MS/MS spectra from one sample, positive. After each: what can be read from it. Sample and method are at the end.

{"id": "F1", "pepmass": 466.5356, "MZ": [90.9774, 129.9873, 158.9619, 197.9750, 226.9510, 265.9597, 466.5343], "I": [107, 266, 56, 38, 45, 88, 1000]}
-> Likely inorganic or metal-containing ion. Confidence 0.80. Retention time: 11.5 min.

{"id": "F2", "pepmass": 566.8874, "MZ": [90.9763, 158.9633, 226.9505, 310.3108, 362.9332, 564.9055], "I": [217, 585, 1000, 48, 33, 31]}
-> Likely inorganic or metal-containing ion. Confidence 0.80. Retention time: 10.2 min.

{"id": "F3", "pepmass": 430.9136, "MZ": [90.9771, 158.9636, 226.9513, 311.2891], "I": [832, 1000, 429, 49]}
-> Reads as salt cluster ion (C6H6O12Na7+). Confidence 0.84. Retention time: 11.1 min.

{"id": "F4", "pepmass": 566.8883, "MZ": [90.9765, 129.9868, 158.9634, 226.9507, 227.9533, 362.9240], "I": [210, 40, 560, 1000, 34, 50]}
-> Likely inorganic or metal-containing ion. Confidence 0.80. Retention time: 11.5 min.

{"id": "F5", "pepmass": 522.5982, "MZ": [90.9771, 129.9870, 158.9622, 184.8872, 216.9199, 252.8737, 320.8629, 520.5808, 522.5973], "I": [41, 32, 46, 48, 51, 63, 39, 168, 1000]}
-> Likely inorganic or metal-containing ion. Confidence 0.80. Retention time: 10.4 min.

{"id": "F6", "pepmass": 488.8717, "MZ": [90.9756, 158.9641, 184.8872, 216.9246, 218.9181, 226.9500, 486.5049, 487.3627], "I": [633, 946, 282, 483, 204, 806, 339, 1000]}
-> Likely inorganic or metal-containing ion. Confidence 0.80. Retention time: 10.4 min.

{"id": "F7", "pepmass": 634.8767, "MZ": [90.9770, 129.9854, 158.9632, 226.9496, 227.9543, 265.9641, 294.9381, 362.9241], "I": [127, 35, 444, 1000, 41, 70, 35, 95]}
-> Likely inorganic or metal-containing ion. Confidence 0.80. Retention time: 10.7 min.

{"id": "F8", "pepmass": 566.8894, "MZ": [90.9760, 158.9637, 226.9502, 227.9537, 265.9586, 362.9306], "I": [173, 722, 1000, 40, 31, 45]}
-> Likely inorganic or metal-containing ion. Confidence 0.80. Retention time: 11.4 min.

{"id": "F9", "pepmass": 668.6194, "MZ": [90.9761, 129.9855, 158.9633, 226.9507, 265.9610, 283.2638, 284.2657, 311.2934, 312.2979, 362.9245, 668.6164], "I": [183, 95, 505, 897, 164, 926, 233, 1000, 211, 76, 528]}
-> Best ion formula, uncertain: C41H82NO5+. Retention time: 11.1 min.

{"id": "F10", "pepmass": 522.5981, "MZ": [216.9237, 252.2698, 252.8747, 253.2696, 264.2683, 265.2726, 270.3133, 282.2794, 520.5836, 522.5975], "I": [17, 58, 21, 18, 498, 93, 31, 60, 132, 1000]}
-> Composition C36H76N+; not identified further. This scan alone may not settle the call. Retention time: 10.9 min.

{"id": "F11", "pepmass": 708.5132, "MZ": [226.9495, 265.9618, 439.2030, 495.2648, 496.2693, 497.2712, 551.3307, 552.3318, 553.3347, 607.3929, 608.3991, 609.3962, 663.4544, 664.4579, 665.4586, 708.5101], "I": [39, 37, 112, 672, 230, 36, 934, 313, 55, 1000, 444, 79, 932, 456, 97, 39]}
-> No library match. Candidate ion formulas, none certain: C51H66NO+ 0.20. Losses from the precursor: C2H7N to 663.4544. Retention time: 11.3 min.

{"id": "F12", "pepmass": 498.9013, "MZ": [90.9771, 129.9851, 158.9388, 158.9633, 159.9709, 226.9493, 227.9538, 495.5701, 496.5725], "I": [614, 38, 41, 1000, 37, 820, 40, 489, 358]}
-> Likely inorganic or metal-containing ion. Confidence 0.80. Retention time: 11.3 min.

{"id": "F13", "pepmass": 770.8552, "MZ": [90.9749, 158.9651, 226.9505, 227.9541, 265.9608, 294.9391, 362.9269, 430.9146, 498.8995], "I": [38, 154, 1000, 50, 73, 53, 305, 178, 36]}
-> Reads as salt cluster ion (C11H7O18F6Na10+). This scan alone may not settle the call. Confidence 0.85. Retention time: 11.0 min.

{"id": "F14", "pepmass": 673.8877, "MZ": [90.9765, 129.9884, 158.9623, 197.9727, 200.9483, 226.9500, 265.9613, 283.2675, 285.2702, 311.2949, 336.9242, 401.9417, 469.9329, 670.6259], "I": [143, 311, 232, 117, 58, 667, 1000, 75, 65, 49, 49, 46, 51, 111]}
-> Likely inorganic or metal-containing ion. Confidence 0.80. Retention time: 11.5 min.

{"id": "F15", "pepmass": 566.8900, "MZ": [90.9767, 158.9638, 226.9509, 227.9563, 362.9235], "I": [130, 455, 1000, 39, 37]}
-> Likely inorganic or metal-containing ion. Confidence 0.80. Retention time: 11.4 min.

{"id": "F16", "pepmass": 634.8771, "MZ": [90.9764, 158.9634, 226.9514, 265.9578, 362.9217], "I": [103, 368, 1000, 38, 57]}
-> Likely inorganic or metal-containing ion. Confidence 0.80. Retention time: 11.2 min.

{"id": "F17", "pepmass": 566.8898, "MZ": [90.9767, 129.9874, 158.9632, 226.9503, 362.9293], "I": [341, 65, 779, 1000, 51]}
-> Likely inorganic or metal-containing ion. Confidence 0.80. Retention time: 10.8 min.

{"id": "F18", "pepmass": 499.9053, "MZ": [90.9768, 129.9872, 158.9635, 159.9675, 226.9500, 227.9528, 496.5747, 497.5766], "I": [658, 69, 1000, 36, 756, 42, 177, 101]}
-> Likely inorganic or metal-containing ion. Confidence 0.80. Retention time: 11.2 min.

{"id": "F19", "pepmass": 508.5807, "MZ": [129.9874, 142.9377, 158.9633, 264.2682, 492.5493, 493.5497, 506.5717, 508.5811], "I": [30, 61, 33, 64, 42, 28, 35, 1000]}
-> Composition C35H74N+; not identified further. This scan alone may not settle the call. Retention time: 10.3 min.

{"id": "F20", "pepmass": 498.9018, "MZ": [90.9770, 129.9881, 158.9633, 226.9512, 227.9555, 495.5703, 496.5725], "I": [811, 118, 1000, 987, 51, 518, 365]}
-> Reads as salt cluster ion (C7H3O10F6Na6+). Confidence 0.96. Retention time: 11.4 min.

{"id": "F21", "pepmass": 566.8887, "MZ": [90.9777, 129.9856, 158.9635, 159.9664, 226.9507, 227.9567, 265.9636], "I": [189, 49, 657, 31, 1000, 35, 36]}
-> Likely inorganic or metal-containing ion. Confidence 0.80. Retention time: 10.3 min.

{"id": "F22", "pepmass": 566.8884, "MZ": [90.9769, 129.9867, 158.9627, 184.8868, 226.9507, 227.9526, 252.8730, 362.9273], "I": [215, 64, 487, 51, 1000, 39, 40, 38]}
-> Likely inorganic or metal-containing ion. Confidence 0.80. Retention time: 10.3 min.

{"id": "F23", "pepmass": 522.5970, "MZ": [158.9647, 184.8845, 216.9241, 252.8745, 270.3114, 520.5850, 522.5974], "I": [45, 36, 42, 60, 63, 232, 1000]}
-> Composition C36H76N+; not identified further. This scan alone may not settle the call. Retention time: 10.5 min.

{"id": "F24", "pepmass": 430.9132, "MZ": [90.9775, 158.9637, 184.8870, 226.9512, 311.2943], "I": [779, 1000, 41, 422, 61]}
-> Reads as salt cluster ion (C6H6O12Na7+). Confidence 0.84. Retention time: 10.6 min.

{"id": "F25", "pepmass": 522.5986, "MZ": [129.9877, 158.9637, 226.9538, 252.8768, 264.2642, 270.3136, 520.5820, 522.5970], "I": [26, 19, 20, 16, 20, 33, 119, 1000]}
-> Composition C36H76N+; not identified further. Retention time: 11.0 min.

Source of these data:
Species: Mus musculus
Instrument: impact
Preparation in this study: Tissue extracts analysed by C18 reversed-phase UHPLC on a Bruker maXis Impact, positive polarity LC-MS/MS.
Method: C18 RP-UHPLC positive maXis Impact
Material: cervix
Treatment: Candida colonization
